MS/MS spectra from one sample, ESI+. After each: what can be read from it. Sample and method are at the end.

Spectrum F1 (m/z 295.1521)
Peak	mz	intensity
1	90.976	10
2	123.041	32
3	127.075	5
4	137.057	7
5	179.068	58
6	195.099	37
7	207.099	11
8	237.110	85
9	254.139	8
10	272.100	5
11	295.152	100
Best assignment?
Ion C14H24NaO5+, likely [M+Na]+ of C14H24O5; structure open. Observed at 9.7 min.
Assigned peaks: 123.041 = C5H8NaO2+; 127.075 = C7H11O2+; 137.057 = C6H10NaO2+; 179.068 = C8H12NaO3+; 195.099 = C9H16NaO3+; 207.099 = C10H16NaO3+ (C4H8O2 lost); 237.110 = C11H18NaO4+ (C3H6O lost); 295.152 = precursor
Ranked candidates for C14H24O5 [M+Na]+: CC(CC1COC(C)(C)O1)C1OC(C)(C)OC1C=O: 10%; CC=CC1OC(C)(C)OC1C(O)C1COC(C)(C)O1: 5%; other: 85%

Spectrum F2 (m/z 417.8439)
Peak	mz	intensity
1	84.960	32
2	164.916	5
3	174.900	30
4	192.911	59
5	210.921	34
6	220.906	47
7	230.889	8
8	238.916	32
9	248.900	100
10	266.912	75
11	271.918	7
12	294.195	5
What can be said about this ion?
Reads as inorganic or metal-containing ion. Observed at 9.8 min.

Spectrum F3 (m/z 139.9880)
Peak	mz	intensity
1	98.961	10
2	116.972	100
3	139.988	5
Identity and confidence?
Reads as inorganic or metal-containing ion. A better scan would help confirm this. Observed at 8.4 min.

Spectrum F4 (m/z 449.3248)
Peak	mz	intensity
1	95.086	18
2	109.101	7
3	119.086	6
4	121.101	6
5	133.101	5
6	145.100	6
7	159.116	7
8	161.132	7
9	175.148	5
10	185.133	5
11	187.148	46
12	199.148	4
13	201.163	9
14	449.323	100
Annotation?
Ranked ion formulas (unconfirmed): C27H45O5+ (score 0.34, explains 79%). Low-mass fragments fit 161.132 C12H17+, 159.116 C12H15+, 133.101 C10H13+, 119.086 C9H11+, 109.101 C8H13+, 95.086 C7H11+. Observed at 7.9 min.

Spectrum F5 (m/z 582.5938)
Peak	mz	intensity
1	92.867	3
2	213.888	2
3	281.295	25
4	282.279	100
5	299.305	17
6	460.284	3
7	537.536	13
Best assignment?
[M+NH4]+ of C36H72N2O2; a weak lead is N-[2-(hexadecanoylamino)ethyl]octadecanamide, CCCCCCCCCCCCCCCCCC(=O)NCCNC(=O)CCCCCCCCCCCCCCC or something close to it. Observed at 8.8 min.
Assigned peaks: 281.295 = C18H37N2+; 282.279 = C18H36NO+; 299.305 = C18H39N2O+; 537.536 = C34H69N2O2+ (C2H7N lost)
Ranked candidates for C36H72N2O2 [M+NH4]+: N-[2-(hexadecanoylamino)ethyl]octadecanamide, CCCCCCCCCCCCCCCCCC(=O)NCCNC(=O)CCCCCCCCCCCCCCC: 65%; other: 35%

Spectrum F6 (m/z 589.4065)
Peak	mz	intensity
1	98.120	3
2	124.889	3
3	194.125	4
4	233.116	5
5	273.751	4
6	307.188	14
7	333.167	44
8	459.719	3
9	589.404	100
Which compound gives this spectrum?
Tentative composition C30H62KO8+. Another ion of the same compound would help confirm this. Observed at 8.4 min.
Assigned peaks: 333.167 = C14H30KO6+; 589.404 = precursor

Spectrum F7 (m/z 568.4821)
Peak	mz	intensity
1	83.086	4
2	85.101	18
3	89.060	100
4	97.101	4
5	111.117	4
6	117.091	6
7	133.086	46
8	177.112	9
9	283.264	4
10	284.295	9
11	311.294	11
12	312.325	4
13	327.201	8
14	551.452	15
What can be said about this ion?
Low-mass fragments fit 133.086 C6H13O3+, 117.091 C6H13O2+, 89.060 C4H9O2+, 85.101 C6H13+. Often a marker: 133.086 (polyethylene glycol unit), 89.060 (polyethylene glycol unit); isomers are possible. Observed at 7.9 min.

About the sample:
Source given for the study: Homo sapiens
Acquired on: Q Exactive
Study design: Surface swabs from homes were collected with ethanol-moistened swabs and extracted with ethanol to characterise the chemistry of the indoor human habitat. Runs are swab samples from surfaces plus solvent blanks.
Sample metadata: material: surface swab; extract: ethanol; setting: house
Data set: Homechem LCMS data
Keywords: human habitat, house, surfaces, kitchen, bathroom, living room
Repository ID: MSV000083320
